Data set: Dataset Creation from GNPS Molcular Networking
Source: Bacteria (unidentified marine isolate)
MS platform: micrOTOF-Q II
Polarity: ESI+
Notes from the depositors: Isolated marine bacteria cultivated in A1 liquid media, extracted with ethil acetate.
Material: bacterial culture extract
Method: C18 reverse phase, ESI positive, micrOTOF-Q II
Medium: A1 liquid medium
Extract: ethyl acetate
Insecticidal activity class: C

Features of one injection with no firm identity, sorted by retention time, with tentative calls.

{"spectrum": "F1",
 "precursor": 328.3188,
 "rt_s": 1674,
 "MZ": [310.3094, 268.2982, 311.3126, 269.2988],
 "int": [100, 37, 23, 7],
 "annotation": ["C20H40NO+", "C18H38N+", "", ""]}
Result: C20H42NO2+; most likely C20H41NO2 as [M+H]+. No structure assigned. Estimated probability 0.71.
Candidates for C20H41NO2 [M+H]+, with the chance of each: N-(18-hydroxyoctadecyl)acetamide, CC(=O)NCCCCCCCCCCCCCCCCCCO: 12%; not listed: 88%

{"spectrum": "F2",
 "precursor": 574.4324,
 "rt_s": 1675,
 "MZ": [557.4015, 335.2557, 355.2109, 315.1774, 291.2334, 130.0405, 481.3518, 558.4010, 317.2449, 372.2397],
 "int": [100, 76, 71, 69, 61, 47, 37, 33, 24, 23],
 "annotation": ["C31H57O8+", "", "", "C16H27O6+", "C19H31O2+", "", "C28H49O6+", "C30H56NO8+", "", "C19H34NO6+"]}
Result: Ion formula probably C31H60NO8+. Estimated probability 0.56.

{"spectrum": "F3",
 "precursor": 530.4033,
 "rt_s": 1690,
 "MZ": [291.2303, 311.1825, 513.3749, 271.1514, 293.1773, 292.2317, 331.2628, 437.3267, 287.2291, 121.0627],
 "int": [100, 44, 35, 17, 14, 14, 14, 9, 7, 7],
 "annotation": ["C19H31O2+", "", "C29H53O7+", "C14H23O5+", "", "", "", "C26H45O5+", "", "C8H9O+"]}
Result: Ion formula probably C29H56NO7+. Estimated probability 0.78.

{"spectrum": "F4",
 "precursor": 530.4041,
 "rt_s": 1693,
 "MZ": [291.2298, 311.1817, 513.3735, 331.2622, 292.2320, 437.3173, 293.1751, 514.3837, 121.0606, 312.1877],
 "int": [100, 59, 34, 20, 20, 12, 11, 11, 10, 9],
 "annotation": ["C19H31O2+", "", "C29H53O7+", "", "", "", "", "", "", ""]}
Result: Ion formula probably C29H56NO7+. Estimated probability 0.78.

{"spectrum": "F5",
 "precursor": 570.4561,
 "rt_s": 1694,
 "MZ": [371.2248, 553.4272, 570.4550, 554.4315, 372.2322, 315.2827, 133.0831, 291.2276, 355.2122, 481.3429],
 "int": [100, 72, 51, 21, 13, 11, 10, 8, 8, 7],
 "annotation": ["C16H35O9+", "C29H61O9+", "C29H64NO9+ precursor", "", "", "", "", "C19H31O2+", "", ""]}
Result: C29H64NO9+; most likely C29H60O9 as [M+NH4]+. No structure assigned. Estimated probability 0.79.
Candidates for C29H60O9 [M+NH4]+, with the chance of each: CCCCCCCCCCCCCOCCOCCOCCOCCOCCOCCOCCOCCO: 24%; not listed: 76%

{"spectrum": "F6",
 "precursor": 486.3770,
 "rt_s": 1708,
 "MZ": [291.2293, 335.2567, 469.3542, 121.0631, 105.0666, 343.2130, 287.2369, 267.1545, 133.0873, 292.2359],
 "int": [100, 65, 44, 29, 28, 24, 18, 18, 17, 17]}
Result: Formula: undetermined. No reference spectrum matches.

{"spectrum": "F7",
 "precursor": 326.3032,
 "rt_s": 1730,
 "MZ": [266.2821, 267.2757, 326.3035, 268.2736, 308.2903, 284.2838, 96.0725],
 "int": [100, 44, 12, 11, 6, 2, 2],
 "annotation": ["C18H36N+", "", "C20H40NO2+ precursor", "", "C20H38NO+", "", ""]}
Result: C20H40NO2+; most likely C20H39NO2 as [M+H]+. No structure assigned. Estimated probability 0.75.
Candidates for C20H39NO2 [M+H]+, with the chance of each: N-[(E,2S,3R)-3-hydroxyoctadec-4-en-2-yl]acetamide, CCCCCCCCCCCCCC=CC(O)C(C)NC(C)=O: 37%; not listed: 63%

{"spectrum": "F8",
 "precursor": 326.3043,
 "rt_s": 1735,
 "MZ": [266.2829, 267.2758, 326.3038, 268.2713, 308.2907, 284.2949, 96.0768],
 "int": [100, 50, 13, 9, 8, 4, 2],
 "annotation": ["C18H36N+", "", "C20H40NO2+ precursor", "", "C20H38NO+", "C18H38NO+", ""]}
Result: C20H40NO2+; most likely C20H39NO2 as [M+H]+. No structure assigned. Estimated probability 0.75.
Candidates for C20H39NO2 [M+H]+, with the chance of each: N-[(E,2S,3R)-3-hydroxyoctadec-4-en-2-yl]acetamide, CCCCCCCCCCCCCC=CC(O)C(C)NC(C)=O: 37%; not listed: 63%

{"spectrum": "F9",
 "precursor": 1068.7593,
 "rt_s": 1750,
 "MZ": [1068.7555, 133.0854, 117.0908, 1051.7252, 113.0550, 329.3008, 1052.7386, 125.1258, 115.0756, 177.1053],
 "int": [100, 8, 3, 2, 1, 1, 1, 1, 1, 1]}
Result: Neutral losses: NH3 to 1051.7252. Formula: undetermined. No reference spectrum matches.

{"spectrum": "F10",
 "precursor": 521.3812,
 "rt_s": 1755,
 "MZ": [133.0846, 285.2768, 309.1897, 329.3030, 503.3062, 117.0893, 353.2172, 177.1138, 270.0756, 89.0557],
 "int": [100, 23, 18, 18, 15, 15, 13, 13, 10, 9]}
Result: Candidate ion formulas, none certain: C26H53N2O8+ 0.10. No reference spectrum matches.

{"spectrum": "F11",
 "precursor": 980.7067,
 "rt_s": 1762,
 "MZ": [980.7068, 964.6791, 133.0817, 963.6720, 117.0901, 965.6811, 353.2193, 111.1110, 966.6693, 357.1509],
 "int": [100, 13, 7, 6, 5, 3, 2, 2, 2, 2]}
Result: Neutral losses: NH3 to 963.6720. Formula: undetermined. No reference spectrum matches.

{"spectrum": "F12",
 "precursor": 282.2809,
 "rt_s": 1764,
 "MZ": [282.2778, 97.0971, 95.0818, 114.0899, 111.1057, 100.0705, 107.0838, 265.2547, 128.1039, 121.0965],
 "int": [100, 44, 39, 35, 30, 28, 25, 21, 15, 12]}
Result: Ion formula probably C18H36NO+. May be an in-source fragment.

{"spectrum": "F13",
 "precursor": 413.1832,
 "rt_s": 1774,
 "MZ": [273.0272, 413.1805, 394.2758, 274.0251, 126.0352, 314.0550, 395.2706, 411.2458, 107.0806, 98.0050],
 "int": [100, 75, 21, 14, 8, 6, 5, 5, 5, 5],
 "annotation": ["C12H11NaO4P+", "C22H31NaO4P+ precursor", "", "", "", "", "", "", "", ""]}
Result: [M+Na]+ of C22H31O4P; a weak lead is Isodecyl diphenyl phosphate, CC(C)CCCCCCCOP(=O)(Oc1ccccc1)Oc1ccccc1 or something close to it. This ion alone may not settle the call. Estimated probability 0.68.

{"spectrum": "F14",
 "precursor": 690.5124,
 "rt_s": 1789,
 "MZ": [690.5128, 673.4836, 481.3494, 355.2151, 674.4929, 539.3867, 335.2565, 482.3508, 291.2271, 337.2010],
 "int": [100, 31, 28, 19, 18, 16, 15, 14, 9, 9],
 "annotation": ["C37H72NO10+ precursor", "C37H69O10+", "", "", "", "", "C21H35O3+", "", "C19H31O2+", "C19H29O5+"]}
Result: Ion formula probably C37H72NO10+. Estimated probability 0.51.

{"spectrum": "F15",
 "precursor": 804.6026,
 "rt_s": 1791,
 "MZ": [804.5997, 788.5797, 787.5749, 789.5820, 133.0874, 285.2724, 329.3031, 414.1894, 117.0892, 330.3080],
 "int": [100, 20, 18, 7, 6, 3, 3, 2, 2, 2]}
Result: Composition C40H86NO14+; not identified further. This scan alone may not settle the call.

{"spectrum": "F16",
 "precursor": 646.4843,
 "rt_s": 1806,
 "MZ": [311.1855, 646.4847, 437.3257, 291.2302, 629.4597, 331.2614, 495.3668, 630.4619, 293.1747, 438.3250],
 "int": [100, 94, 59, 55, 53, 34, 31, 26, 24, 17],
 "annotation": ["C17H27O5+", "C35H68NO9+ precursor", "", "C19H31O2+", "C35H65O9+", "C22H35O2+", "", "", "C17H25O4+", ""]}
Result: Ion formula probably C35H68NO9+. Estimated probability 0.63.

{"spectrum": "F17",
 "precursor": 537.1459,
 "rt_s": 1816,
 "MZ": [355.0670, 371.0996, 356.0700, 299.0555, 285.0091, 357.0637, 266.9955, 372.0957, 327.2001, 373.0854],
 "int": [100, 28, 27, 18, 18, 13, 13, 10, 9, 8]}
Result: Reads as siloxane background ion. Estimated probability 0.95.

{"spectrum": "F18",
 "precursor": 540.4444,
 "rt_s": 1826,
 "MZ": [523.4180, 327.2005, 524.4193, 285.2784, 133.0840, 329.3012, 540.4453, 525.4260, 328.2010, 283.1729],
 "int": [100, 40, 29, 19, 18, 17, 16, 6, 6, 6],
 "annotation": ["C28H59O8+", "C14H31O8+", "", "C18H37O2+", "", "", "C28H62NO8+ precursor", "", "", "C12H27O7+"]}
Result: [M+NH4]+ of C28H58O8; a weak lead is CCCCCCCCCCCCCCOCCOCCOCCOCCOCCOCCOCCO or something close to it. Estimated probability 0.66.
Candidates for C28H58O8 [M+NH4]+, with the chance of each: CCCCCCCCCCCCCCOCCOCCOCCOCCOCCOCCOCCO: 66%; not listed: 34%

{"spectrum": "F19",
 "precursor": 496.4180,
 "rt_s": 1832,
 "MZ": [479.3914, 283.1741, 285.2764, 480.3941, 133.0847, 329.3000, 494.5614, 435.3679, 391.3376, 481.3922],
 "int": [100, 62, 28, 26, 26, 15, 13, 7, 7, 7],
 "annotation": ["C26H55O7+", "C12H27O7+", "", "", "", "", "", "C24H51O6+", "C22H47O5+", ""]}
Result: [M+NH4]+ of C26H54O7; a weak lead is 3,6,9,12,15,18-Hexaoxadotriacontan-1-ol, CCCCCCCCCCCCCCOCCOCCOCCOCCOCCOCCO or something close to it. Class: Organooxygen compounds. Estimated probability 0.64.
Candidates for C26H54O7 [M+NH4]+, with the chance of each: 3,6,9,12,15,18-Hexaoxadotriacontan-1-ol, CCCCCCCCCCCCCCOCCOCCOCCOCCOCCOCCO: 64%; not listed: 36%

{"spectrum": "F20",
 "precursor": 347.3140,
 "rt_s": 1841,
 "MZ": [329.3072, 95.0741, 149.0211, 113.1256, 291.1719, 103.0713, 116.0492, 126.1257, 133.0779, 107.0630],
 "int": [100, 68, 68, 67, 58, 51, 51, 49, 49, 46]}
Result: Ion formula probably C20H43O4+. This scan alone may not settle the call. Some main peaks are unassigned, so the spectrum may be mixed.

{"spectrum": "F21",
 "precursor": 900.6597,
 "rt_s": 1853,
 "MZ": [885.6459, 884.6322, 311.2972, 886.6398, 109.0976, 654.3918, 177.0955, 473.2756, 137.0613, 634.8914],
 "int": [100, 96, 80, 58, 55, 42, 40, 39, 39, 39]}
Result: Formula: undetermined. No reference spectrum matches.

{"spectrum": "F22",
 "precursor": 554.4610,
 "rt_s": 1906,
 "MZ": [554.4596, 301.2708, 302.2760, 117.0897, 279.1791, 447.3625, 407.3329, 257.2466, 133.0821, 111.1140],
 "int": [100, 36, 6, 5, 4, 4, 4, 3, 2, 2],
 "annotation": ["C29H64NO8+ precursor", "C18H37O3+", "", "C6H13O2+", "C13H27O6+", "", "C22H47O6+", "C16H33O2+", "", ""]}
Result: C29H64NO8+; most likely C29H60O8 as [M+NH4]+. No structure assigned. Estimated probability 0.75.

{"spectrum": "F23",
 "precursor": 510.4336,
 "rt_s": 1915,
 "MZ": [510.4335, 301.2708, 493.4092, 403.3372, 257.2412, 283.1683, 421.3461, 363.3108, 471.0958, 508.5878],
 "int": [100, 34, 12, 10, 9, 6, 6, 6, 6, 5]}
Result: C27H60NO7+; most likely C27H56O7 as [M+NH4]+. No structure assigned.

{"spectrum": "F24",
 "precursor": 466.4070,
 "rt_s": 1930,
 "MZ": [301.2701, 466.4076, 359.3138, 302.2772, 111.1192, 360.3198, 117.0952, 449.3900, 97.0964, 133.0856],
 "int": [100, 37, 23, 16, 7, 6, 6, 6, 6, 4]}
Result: C25H56NO6+; most likely C25H52O6 as [M+NH4]+. No structure assigned. Some main peaks are unassigned, so the spectrum may be mixed.

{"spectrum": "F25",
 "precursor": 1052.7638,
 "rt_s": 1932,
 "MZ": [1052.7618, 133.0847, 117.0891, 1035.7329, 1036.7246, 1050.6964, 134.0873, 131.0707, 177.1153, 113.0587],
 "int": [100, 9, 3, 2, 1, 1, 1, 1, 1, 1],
 "annotation": ["C52H110NO19+ precursor", "C6H13O3+", "C6H13O2+", "C52H107O19+", "C51H106NO19+", "", "", "C6H11O3+", "", "C6H9O2+"]}
Result: C52H110NO19+; most likely C52H106O19 as [M+NH4]+. No structure assigned. Estimated probability 0.74.
Candidates for C52H106O19 [M+NH4]+, with the chance of each: CCCCCCCCCCCCCCCCOCCOCCOCCOCCOCCOCCOCCOCCOCCOCCOCCOCCOCCOCCOCCOCCOCCOCCO: 46%; not listed: 54%

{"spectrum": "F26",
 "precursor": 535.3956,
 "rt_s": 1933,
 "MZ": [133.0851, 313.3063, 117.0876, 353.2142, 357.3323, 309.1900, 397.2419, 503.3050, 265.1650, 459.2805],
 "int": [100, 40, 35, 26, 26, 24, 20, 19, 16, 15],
 "annotation": ["", "C20H41O2+", "", "", "C22H45O3+", "", "", "", "C12H25O6+", ""]}
Result: Ion formula probably C32H55O6+. Estimated probability 0.60.

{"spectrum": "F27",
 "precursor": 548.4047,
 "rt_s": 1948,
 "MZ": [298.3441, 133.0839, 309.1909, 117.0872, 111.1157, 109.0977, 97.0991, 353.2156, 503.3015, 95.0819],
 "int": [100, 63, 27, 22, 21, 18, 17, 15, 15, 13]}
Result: Low-mass fragments fit 111.1157 C8H15+, 97.0991 C7H13+. Formula: undetermined. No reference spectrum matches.

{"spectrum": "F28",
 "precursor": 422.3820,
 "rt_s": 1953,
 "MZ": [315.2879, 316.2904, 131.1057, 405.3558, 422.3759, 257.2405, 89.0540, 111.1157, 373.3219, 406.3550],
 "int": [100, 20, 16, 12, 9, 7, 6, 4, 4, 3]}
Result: C23H52NO5+; most likely C23H48O5 as [M+NH4]+. No structure assigned. Some main peaks are unassigned, so the spectrum may be mixed.

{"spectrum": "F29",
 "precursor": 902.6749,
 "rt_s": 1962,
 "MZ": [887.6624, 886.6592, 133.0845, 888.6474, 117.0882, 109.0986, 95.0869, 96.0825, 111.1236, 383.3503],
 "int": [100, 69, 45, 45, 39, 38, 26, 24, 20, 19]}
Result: Low-mass fragments fit 95.0869 C7H11+. Formula: undetermined. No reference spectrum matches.

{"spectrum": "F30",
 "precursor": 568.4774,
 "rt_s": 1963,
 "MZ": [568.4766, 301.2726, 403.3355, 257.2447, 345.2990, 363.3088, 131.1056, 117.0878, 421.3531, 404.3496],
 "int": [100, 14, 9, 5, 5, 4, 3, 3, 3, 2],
 "annotation": ["C30H66NO8+ precursor", "C18H37O3+", "", "C16H33O2+", "", "C20H43O5+", "C7H15O2+", "", "C23H49O6+", ""]}
Result: C30H66NO8+; most likely C30H62O8 as [M+NH4]+. No structure assigned. Class: Organooxygen compounds. Estimated probability 0.82.

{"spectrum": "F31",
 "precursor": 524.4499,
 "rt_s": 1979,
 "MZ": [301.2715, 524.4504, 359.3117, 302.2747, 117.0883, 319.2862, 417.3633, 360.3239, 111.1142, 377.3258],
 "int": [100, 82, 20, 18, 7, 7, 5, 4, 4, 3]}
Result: Ion formula probably C28H62NO7+. Some main peaks are unassigned, so the spectrum may be mixed.

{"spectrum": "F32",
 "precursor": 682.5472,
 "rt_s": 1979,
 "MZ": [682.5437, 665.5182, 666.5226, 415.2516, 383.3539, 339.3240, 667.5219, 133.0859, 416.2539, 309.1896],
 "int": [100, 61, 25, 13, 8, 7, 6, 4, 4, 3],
 "annotation": ["C36H76NO10+ precursor", "C36H73O10+", "", "C18H39O10+", "", "C22H43O2+", "", "", "", "C14H29O7+"]}
Result: C36H76NO10+; most likely C36H72O10 as [M+NH4]+. No structure assigned. Estimated probability 0.83.
Candidates for C36H72O10 [M+NH4]+, with the chance of each: CCCCCCCCC=CCCCCCCCCOCCOCCOCCOCCOCCOCCOCCOCCOCCO: 45%; CCCCCCCCCCCCCCCCCCCC(=O)OCCOCCOCCOCCOCCOCCOCCOCCO (in silico): 4%; not listed: 51%

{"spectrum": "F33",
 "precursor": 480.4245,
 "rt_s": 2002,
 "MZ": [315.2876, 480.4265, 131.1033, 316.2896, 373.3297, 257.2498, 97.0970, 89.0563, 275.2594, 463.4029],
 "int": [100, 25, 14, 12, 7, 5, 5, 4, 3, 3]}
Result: Ion formula probably C26H58NO6+. Some main peaks are unassigned, so the spectrum may be mixed.

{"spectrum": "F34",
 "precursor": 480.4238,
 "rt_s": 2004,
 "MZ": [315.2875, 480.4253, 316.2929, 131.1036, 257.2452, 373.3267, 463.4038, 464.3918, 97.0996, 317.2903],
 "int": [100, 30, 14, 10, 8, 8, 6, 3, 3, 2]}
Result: Ion formula probably C26H58NO6+. Some main peaks are unassigned, so the spectrum may be mixed.
